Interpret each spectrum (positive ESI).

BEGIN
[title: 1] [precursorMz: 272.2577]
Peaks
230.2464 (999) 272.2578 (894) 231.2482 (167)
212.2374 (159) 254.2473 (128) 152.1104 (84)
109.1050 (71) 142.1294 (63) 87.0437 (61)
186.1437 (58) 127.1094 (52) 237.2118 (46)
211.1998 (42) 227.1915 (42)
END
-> Losses from the precursor: H2O to 254.2473, C2H2O to 230.2464, C2H4O2 to 212.2374. The ion is C16H34NO2+. This scan alone may not settle the call. Elutes at 6.0 min.
Ranked candidates for C16H33NO2 [M+H]+: N-dodecyl-N-(2-hydroxyethyl)acetamide, CCCCCCCCCCCCN(CCO)C(C)=O (13%); 3-dehydrohexadecasphinganine, CCCCCCCCCCCCCC(=O)C(N)CO (3%); none of these (84%)

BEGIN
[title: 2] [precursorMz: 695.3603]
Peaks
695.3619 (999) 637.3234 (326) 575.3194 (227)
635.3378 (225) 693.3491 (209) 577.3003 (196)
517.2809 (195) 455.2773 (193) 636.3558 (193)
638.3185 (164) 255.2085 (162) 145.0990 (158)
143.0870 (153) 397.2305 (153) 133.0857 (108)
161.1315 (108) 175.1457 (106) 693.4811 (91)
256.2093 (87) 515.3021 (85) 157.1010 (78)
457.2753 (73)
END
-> Losses from the precursor: C2H4O2 to 635.3378. Ion formula probably C36H55O13+. This scan alone may not settle the call. Elutes at 6.0 min.

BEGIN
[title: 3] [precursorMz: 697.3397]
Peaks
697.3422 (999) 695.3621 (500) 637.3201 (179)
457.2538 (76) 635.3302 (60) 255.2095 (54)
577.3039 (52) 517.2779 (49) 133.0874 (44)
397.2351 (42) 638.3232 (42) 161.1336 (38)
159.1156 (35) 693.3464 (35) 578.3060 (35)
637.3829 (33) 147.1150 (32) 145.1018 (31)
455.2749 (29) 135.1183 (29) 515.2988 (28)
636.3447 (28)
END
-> Losses from the precursor: C2H4O2 to 637.3201. Ion formula probably C33H54NaO14+. This scan alone may not settle the call. Elutes at 6.0 min.

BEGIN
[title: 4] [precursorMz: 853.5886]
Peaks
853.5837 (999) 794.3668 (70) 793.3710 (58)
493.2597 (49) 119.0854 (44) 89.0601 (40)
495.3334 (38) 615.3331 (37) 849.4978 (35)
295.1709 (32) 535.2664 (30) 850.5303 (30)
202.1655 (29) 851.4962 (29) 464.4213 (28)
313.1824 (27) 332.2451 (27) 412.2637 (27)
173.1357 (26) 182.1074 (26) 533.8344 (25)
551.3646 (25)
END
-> Ion formula probably C42H86NaO15+. This ion alone may not settle the call. Elutes at 6.0 min.

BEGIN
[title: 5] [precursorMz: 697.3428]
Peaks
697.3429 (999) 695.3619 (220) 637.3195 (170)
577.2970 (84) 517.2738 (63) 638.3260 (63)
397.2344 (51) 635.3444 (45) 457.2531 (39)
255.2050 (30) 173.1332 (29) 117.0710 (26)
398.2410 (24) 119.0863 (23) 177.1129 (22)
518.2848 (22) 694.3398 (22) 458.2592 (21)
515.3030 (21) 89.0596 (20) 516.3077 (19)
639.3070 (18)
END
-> Losses from the precursor: C2H4O2 to 637.3195. Ion formula probably C33H54NaO14+. This scan alone may not settle the call. Elutes at 6.0 min.

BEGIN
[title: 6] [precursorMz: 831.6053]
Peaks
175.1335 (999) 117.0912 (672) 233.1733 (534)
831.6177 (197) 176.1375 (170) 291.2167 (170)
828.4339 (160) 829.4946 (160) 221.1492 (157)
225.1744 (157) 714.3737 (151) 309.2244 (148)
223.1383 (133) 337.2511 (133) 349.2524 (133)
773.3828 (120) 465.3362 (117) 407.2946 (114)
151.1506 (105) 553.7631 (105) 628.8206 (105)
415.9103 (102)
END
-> Likely CC(O)COC(C)COC(C)COC(C)COC(C)COC(C)COC(C)COC(C)COC(C)COC(C)COC(C)COC(C)COC(C)COC(C)CO (C42H86O15, [M+H]+). This scan alone may not settle the call. Elutes at 6.1 min.
Ranked candidates for C42H86O15 [M+H]+: CC(O)COC(C)COC(C)COC(C)COC(C)COC(C)COC(C)COC(C)COC(C)COC(C)COC(C)COC(C)COC(C)COC(C)CO (71%); none of these (29%)

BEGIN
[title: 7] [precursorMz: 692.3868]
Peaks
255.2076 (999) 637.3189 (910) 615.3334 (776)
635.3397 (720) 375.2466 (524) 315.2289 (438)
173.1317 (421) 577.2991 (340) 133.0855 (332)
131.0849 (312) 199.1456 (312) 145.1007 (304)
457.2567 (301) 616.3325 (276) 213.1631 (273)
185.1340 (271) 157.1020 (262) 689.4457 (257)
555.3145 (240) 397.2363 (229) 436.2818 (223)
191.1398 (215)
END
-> Ion formula probably C33H58NO14+. This scan alone may not settle the call. Elutes at 6.1 min.

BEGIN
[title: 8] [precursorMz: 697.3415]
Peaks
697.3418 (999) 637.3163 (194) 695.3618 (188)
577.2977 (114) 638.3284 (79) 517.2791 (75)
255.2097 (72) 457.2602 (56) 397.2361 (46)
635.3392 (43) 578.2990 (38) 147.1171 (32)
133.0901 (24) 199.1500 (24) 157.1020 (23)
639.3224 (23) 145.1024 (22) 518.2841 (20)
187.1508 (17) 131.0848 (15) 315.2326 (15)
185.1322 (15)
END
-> Losses from the precursor: C2H4O2 to 637.3163, C6H12O6 to 517.2791. Ion formula probably C33H54NaO14+. This scan alone may not settle the call. Elutes at 6.1 min.

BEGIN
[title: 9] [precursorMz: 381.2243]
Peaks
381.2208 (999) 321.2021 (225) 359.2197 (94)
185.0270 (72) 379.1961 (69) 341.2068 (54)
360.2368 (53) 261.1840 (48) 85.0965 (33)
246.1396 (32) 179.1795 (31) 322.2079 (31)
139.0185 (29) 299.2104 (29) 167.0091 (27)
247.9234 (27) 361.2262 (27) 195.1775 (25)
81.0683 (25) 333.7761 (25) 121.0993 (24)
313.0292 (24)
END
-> Losses from the precursor: C2H4O2 to 321.2021. No formula scored well. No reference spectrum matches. Elutes at 6.1 min.

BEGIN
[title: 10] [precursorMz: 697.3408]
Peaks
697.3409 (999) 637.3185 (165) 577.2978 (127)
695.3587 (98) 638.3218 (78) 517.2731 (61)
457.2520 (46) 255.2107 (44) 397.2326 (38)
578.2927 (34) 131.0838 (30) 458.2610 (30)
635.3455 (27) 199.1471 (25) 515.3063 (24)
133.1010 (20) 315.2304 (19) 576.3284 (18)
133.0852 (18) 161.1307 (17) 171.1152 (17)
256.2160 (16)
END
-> Losses from the precursor: C2H4O2 to 637.3185. Ion formula probably C33H54NaO14+. This scan alone may not settle the call. Elutes at 6.1 min.

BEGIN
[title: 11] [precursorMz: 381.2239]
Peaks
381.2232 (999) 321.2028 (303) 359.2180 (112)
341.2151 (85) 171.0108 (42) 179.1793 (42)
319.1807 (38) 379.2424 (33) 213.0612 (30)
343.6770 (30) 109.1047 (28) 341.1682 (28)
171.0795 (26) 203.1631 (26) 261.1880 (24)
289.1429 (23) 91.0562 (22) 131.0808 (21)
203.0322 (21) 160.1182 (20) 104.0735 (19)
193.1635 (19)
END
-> Losses from the precursor: C2H4O2 to 321.2028. Ion formula probably C19H34NaO6+. This scan alone may not settle the call. Elutes at 6.1 min.

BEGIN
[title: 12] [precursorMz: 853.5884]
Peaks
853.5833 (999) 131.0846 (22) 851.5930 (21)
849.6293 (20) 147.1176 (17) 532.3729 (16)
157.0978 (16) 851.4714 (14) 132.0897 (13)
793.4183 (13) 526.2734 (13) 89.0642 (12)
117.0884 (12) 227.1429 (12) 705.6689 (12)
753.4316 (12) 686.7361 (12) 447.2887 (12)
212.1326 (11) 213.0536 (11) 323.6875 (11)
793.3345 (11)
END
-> Ion formula probably C42H86NaO15+. This ion alone may not settle the call. Elutes at 6.1 min.

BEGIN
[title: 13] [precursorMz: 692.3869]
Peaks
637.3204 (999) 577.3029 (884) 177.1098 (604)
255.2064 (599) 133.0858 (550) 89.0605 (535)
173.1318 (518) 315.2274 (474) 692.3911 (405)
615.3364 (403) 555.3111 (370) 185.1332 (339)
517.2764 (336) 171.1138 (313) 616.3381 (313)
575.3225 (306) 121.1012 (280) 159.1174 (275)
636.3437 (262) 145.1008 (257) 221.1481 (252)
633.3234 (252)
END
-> Ion formula probably C33H58NO14+. This scan alone may not settle the call. Elutes at 6.1 min.

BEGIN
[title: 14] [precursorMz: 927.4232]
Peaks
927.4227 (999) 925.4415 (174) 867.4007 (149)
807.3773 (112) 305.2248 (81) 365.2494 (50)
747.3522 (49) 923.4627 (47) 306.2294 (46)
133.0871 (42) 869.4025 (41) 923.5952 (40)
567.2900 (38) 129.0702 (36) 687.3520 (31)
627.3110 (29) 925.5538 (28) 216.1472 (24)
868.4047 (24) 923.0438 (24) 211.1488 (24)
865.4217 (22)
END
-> Losses from the precursor: C2H4O2 to 867.4007. Low-mass fragments fit 129.0702 C10H9+. No formula scored well. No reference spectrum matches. Elutes at 6.1 min.

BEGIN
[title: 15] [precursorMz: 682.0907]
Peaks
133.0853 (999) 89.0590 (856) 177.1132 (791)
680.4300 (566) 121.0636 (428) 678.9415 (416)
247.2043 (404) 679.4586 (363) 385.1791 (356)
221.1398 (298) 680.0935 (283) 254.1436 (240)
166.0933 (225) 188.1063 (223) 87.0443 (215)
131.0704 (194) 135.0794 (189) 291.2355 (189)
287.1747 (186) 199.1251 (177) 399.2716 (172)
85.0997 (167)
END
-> Low-mass fragments fit 131.0704 C6H11O3+, 89.0590 C4H9O2+, 87.0443 C4H7O2+. Commonly read as 89.0590 (polyethylene glycol unit), though other structures fit. No formula scored well. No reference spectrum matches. Elutes at 6.1 min.

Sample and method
Species: Homo sapiens
MS platform: maXis
Preparation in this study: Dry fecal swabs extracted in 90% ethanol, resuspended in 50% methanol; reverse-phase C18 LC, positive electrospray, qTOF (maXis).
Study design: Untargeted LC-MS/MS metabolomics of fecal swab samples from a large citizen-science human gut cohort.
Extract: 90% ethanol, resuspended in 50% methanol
Clinical group: unhealthy (not otherwise specified)
Material: feces
Project: AmericanGut3K dataset
Tags: Fecal
